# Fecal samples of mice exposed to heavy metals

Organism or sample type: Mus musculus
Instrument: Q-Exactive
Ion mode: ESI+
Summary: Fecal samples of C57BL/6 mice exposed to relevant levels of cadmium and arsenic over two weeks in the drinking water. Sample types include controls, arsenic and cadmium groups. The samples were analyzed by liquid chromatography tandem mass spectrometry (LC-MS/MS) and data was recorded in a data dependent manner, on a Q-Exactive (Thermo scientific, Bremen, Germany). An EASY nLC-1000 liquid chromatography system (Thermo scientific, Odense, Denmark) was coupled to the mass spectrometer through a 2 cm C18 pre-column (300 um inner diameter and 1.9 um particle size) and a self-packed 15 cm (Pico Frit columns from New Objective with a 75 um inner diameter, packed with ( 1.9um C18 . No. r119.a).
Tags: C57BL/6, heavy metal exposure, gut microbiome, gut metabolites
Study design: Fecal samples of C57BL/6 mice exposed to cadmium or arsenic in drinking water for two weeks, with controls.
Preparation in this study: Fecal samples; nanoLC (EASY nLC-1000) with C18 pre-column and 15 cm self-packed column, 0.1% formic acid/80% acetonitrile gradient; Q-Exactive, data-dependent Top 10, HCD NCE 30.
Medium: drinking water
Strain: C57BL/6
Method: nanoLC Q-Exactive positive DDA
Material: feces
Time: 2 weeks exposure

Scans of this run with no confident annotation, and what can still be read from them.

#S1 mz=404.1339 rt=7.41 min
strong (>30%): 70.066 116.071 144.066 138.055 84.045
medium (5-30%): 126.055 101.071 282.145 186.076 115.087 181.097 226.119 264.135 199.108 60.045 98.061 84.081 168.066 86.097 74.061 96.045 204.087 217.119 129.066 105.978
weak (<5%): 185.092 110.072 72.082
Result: Low-mass fragments fit 144.066 C6H10NO3+, 129.066 C5H9N2O2+, 116.071 C5H10NO2+, 115.087 C5H11N2O+, 101.071 C4H9N2O+, 98.061 C5H8NO+, 96.045 C5H6NO+, 86.097 C5H12N+, 84.081 C5H10N+, 84.045 C4H6NO+, 74.061 C3H8NO+, 70.066 C4H8N+, 60.045 C2H6NO+. Possible markers: 84.045 (glutamate or glutamine fragment), 70.066 (proline immonium). Candidate ion formulas, none certain: C14H23N5O7P+ 0.15.

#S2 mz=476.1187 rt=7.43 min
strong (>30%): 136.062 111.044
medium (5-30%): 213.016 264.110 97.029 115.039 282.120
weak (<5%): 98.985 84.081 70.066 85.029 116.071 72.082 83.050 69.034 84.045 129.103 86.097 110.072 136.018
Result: Low-mass fragments fit 115.039 C5H7O3+, 97.029 C5H5O2+.

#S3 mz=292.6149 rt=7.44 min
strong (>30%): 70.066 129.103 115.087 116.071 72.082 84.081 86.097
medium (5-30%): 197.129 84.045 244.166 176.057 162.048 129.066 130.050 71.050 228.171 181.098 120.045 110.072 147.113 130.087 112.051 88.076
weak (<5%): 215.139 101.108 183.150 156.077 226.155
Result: Low-mass fragments fit 88.076 C4H10NO+, 86.097 C5H12N+, 84.081 C5H10N+, 84.045 C4H6NO+, 72.082 C4H10N+, 71.050 C4H7O+, 70.066 C4H8N+. Possible markers: 86.097 (leucine or isoleucine immonium), 84.081 (lysine or pipecolate immonium), 84.045 (glutamate or glutamine fragment).

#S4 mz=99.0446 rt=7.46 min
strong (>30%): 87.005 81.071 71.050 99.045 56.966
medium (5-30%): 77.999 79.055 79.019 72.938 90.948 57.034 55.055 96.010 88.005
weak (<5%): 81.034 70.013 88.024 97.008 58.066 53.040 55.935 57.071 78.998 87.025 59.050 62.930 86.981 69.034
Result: Best ion formula, uncertain: C5H7O2+. Some main peaks are unassigned, so the spectrum may be mixed.

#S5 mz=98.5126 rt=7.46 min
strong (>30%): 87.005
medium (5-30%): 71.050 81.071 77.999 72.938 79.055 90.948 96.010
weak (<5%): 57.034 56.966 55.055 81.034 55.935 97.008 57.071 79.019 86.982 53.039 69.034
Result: Not annotated.

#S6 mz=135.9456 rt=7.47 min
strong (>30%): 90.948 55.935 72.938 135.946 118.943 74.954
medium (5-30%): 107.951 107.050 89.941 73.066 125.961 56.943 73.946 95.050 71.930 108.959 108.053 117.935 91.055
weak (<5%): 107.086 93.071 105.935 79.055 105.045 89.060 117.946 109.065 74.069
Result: Likely inorganic or metal-containing ion.

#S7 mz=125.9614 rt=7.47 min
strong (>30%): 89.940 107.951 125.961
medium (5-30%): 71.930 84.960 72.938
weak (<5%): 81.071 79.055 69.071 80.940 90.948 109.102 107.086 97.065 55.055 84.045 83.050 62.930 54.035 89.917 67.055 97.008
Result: Likely inorganic or metal-containing ion.

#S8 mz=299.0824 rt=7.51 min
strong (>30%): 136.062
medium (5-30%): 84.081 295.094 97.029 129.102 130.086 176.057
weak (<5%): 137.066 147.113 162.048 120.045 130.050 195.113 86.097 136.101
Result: [M+H]+ of C11H14N4O4S; a weak lead is 5'-Methylthioinosine, CSCC1OC(n2cnc3c(=O)[nH]cnc32)C(O)C1O or something close to it. This spectrum alone may not be enough to confirm it.
Candidates for C11H14N4O4S [M+H]+, with the chance of each: 5'-Methylthioinosine, CSCC1OC(n2cnc3c(=O)[nH]cnc32)C(O)C1O: 0.43 | CSC1OC(Cn2cnc3c(=O)[nH]cnc32)C(O)C1O: 0.04 | none of these: 0.53
Assigned peaks: 84.081 = C5H10N+ | 97.029 = C5H5O2+ | 130.086 = C6H12NO2+ | 136.062 = C4H10NO4+

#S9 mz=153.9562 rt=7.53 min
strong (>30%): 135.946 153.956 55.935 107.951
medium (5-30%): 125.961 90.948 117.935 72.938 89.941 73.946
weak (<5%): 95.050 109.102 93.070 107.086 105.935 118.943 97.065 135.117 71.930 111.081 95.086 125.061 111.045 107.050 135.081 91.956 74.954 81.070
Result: Likely inorganic or metal-containing ion.

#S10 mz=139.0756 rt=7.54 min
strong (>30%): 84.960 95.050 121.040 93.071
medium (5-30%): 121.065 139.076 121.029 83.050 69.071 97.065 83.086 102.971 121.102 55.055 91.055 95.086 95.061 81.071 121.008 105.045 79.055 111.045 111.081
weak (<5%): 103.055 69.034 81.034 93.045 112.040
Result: Likely formula C8H10O2 ([M+H]+, ion C8H11O2+).

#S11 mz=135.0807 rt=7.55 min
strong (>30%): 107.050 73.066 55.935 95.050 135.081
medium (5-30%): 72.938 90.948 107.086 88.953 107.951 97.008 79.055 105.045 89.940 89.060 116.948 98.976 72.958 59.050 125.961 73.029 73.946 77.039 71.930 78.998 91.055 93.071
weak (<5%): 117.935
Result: The ion is C9H11O+.

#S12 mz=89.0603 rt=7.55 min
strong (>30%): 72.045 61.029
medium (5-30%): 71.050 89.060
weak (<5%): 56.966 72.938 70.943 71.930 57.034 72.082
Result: Likely formula C4H8O2 ([M+H]+, ion C4H9O2+).

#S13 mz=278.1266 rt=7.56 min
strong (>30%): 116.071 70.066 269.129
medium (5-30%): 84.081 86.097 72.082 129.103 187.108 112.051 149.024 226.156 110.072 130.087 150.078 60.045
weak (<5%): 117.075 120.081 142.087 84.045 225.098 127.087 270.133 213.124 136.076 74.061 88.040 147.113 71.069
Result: Best ion formula, uncertain: C12H16N5O3+. A better scan would help confirm this.
Candidates for C12H15N5O3 [M+H]+, with the chance of each: Queuine, Nc1nc2[nH]cc(CNC3C=CC(O)C3O)c2c(=O)[nH]1: 0.38 | none of these: 0.62
Assigned peaks: 60.045 = C2H6NO+ | 70.066 = C4H8N+ | 72.082 = C4H10N+ | 84.045 = C4H6NO+ | 84.081 = C5H10N+ | 86.097 = C5H12N+ | 110.072 = C5H8N3+ | 112.051 = C4H6N3O+ | 116.071 = C5H10NO2+ | 120.081 = C8H10N+ | 129.103 = C6H13N2O+ | 130.087 = C6H12NO2+ | 142.087 = C7H12NO2+ | 149.024 = C8H5O3+ | 150.078 = C6H8N5+

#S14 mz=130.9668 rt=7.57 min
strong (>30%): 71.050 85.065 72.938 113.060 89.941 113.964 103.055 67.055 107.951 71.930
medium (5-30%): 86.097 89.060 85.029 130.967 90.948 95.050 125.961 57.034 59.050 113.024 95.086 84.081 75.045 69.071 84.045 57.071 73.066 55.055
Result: No confident match or formula.

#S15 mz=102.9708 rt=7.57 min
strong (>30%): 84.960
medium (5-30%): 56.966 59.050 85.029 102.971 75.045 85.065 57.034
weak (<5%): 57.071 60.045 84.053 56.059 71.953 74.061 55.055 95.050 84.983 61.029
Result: Precursor loses H2O to 84.960, CH2O2 to 56.966.

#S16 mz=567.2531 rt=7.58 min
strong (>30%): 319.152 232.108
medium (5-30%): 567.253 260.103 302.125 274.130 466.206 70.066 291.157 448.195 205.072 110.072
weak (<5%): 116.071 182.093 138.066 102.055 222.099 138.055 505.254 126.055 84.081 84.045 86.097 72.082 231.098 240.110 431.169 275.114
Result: Low-mass fragments fit 110.072 C5H8N3+, 70.066 C4H8N+.

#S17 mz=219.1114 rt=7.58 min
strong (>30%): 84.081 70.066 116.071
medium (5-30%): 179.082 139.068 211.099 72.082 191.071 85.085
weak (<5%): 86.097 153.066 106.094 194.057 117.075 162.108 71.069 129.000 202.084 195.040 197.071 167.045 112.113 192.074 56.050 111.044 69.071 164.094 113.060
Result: Low-mass fragments fit 116.071 C5H10NO2+, 84.081 C5H10N+, 72.082 C4H10N+, 70.066 C4H8N+. Possible markers: 84.081 (lysine or pipecolate immonium), 70.066 (proline immonium).

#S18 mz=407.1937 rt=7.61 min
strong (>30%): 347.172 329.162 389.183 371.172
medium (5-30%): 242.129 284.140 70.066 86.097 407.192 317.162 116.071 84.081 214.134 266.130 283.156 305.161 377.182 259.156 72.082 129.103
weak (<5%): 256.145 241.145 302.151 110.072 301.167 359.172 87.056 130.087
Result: Best ion formula, uncertain: C19H27N4O6+.
Assigned peaks: 70.066 = C4H8N+ | 72.082 = C4H10N+ | 84.081 = C5H10N+ | 86.097 = C5H12N+ | 110.072 = C5H8N3+ | 116.071 = C5H10NO2+ | 129.103 = C6H13N2O+ | 214.134 = C13H16N3+ | 242.129 = C14H16N3O+ | 256.145 = C15H18N3O+ | 266.130 = C16H16N3O+ | 284.140 = C16H18N3O2+ | 302.151 = C16H20N3O3+ | 305.161 = C15H21N4O3+ | 317.162 = C16H21N4O3+ (loss of C3H6O3) | 329.162 = C17H21N4O3+ (loss of C2H6O3) | 347.172 = C17H23N4O4+ (loss of C2H4O2) | 371.172 = C19H23N4O4+ (loss of 2 H2O) | 377.182 = C18H25N4O5+ (loss of CH2O) | 389.183 = C19H25N4O5+ (loss of H2O) | 407.192 = C19H27N4O6+ precursor

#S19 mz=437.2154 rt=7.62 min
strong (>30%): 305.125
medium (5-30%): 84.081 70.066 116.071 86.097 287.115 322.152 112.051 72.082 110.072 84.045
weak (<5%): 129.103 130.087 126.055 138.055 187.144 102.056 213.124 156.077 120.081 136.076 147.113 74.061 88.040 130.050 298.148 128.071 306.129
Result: Low-mass fragments fit 116.071 C5H10NO2+, 86.097 C5H12N+, 84.081 C5H10N+, 84.045 C4H6NO+, 72.082 C4H10N+, 70.066 C4H8N+. Possible markers: 84.081 (lysine or pipecolate immonium), 70.066 (proline immonium).
